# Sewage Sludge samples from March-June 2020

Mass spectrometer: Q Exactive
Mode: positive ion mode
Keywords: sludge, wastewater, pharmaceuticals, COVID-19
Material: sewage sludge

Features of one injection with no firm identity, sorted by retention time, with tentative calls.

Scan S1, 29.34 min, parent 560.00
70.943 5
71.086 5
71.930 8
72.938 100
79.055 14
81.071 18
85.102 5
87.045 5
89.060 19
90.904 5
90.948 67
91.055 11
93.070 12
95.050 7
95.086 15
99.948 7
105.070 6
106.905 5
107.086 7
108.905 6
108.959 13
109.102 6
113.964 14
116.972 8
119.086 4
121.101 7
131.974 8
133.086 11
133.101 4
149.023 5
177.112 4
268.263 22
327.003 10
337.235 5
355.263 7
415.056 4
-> Reads as inorganic or metal-containing ion. This scan alone may not settle the call.

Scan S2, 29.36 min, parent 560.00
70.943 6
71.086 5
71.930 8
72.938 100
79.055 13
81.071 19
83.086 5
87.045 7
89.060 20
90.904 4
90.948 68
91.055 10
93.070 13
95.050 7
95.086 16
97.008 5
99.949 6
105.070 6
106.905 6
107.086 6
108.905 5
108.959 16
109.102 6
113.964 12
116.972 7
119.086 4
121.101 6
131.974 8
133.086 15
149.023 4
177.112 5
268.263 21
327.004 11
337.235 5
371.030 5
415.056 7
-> Reads as inorganic or metal-containing ion. This scan alone may not settle the call.

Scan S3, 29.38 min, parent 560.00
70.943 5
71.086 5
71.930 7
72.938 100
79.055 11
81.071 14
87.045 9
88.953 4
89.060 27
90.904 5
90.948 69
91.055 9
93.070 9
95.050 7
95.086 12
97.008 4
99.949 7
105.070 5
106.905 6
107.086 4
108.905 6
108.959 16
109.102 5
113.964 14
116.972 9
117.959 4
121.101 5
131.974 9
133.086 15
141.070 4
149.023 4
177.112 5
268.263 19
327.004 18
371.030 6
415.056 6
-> Reads as inorganic or metal-containing ion. This scan alone may not settle the call.

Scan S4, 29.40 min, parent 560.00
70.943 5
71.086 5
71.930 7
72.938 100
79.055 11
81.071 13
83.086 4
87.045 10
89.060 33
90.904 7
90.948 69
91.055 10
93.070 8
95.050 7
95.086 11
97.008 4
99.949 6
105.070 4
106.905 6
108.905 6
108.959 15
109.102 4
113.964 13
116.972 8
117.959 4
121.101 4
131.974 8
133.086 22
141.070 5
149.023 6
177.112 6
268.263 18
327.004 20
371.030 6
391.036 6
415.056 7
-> Reads as inorganic or metal-containing ion. This scan alone may not settle the call.

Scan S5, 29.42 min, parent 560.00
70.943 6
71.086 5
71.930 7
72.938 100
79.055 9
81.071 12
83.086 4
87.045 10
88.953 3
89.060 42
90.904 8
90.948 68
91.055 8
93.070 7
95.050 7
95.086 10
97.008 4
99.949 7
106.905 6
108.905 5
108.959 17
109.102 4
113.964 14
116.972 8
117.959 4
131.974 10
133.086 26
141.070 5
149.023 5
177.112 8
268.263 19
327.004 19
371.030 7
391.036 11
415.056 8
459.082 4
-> Reads as inorganic or metal-containing ion. This scan alone may not settle the call.

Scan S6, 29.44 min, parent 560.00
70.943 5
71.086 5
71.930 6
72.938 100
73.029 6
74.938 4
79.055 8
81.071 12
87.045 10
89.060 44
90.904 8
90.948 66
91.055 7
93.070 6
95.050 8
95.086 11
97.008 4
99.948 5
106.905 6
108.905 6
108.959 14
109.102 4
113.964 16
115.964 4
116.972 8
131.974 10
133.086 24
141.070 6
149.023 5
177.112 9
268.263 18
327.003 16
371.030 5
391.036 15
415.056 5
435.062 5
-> Reads as inorganic or metal-containing ion. This scan alone may not settle the call.

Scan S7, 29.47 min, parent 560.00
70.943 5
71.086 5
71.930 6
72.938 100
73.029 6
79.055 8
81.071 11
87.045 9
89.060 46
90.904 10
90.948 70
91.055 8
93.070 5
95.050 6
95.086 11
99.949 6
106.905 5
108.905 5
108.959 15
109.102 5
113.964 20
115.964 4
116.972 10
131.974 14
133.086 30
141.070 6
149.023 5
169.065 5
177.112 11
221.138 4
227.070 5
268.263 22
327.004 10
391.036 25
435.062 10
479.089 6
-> Reads as inorganic or metal-containing ion. This scan alone may not settle the call.

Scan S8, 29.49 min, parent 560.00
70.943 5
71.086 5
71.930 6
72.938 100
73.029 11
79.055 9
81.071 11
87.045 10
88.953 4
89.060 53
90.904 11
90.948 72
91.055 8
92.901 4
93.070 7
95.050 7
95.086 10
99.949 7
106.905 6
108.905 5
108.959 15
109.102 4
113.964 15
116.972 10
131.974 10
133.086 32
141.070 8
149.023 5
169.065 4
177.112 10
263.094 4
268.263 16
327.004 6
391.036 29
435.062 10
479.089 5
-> Reads as inorganic or metal-containing ion. This scan alone may not settle the call.

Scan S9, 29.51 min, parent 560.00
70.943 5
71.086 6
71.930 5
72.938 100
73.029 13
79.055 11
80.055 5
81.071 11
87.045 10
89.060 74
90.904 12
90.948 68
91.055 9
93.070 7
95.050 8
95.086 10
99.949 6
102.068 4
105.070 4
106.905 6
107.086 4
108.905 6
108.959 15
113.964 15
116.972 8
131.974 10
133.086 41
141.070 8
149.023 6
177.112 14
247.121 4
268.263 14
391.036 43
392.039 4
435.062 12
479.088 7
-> Reads as inorganic or metal-containing ion. This scan alone may not settle the call.

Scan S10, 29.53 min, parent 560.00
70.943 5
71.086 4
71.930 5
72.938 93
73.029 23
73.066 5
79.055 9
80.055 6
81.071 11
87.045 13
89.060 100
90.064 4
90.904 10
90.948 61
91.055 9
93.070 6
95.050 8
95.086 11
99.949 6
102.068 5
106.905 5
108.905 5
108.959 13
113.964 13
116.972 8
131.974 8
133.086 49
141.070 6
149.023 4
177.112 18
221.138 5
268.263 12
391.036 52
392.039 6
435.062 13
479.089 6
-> Reads as inorganic or metal-containing ion. This scan alone may not settle the call.

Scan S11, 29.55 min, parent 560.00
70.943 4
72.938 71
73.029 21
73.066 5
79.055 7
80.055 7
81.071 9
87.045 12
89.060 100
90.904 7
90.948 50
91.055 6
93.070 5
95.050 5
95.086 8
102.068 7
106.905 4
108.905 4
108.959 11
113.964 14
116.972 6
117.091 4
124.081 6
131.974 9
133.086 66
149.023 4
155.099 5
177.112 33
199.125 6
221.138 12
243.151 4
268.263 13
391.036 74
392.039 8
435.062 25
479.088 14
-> Reads as inorganic or metal-containing ion. This scan alone may not settle the call.

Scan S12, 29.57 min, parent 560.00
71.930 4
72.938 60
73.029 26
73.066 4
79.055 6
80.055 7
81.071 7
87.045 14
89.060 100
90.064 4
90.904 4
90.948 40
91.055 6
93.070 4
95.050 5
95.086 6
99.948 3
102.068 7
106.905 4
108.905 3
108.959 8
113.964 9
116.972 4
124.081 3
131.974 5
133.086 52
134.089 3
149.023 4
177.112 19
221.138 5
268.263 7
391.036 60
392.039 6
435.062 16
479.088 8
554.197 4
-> Reads as inorganic or metal-containing ion. This scan alone may not settle the call.

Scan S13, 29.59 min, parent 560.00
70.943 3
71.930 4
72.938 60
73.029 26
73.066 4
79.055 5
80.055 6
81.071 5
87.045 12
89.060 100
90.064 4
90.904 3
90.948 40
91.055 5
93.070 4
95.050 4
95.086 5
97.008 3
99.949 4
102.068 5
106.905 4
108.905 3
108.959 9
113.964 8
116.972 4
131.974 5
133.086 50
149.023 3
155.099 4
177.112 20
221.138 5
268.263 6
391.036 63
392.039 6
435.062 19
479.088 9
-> Reads as inorganic or metal-containing ion. This scan alone may not settle the call.

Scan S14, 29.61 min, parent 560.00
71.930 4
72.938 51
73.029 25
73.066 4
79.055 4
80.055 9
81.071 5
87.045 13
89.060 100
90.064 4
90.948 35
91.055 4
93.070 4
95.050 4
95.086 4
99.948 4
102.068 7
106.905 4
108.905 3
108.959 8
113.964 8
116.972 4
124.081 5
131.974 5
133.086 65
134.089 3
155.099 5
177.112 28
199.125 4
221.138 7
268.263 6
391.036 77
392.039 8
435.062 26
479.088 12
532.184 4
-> Reads as inorganic or metal-containing ion. This scan alone may not settle the call.

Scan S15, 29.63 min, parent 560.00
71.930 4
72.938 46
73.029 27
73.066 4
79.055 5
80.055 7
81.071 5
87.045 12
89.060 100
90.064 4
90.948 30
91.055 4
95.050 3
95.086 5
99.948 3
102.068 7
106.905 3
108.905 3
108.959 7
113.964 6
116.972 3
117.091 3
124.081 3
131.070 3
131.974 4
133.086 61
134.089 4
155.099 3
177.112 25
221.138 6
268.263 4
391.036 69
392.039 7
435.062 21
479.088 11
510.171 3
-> Reads as inorganic or metal-containing ion. This scan alone may not settle the call.

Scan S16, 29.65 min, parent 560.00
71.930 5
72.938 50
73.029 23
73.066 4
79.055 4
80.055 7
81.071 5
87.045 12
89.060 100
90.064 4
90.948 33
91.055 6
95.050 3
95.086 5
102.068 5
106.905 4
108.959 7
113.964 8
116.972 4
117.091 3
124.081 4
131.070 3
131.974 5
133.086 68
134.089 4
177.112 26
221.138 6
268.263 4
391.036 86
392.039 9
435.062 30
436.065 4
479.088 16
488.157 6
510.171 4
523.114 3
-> Reads as inorganic or metal-containing ion. This scan alone may not settle the call.
